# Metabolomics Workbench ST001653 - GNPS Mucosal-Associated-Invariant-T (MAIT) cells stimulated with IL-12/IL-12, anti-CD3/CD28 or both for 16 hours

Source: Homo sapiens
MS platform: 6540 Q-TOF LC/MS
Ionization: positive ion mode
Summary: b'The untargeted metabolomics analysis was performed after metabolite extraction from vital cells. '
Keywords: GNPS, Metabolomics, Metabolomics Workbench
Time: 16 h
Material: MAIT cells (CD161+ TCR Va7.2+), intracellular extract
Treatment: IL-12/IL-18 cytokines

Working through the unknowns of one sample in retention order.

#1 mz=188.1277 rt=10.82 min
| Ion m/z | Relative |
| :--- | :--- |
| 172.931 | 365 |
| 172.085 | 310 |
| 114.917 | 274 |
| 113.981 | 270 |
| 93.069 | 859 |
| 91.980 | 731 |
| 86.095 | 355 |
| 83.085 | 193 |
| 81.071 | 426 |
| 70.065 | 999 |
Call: C9H18NO3+; most likely C9H17NO3 as [M+H]+. No structure assigned.

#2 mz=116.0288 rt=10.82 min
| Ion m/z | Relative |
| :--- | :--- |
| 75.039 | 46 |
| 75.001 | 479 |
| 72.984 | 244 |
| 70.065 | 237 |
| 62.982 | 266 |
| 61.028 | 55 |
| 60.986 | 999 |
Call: No formula scored well. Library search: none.

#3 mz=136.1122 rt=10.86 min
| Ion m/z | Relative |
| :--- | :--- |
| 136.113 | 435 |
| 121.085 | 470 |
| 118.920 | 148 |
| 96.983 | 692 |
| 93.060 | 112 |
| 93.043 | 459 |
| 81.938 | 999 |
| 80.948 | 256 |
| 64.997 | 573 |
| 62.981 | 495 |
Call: Ion formula probably C9H14N+. Some main peaks are unassigned, so the spectrum may be mixed.
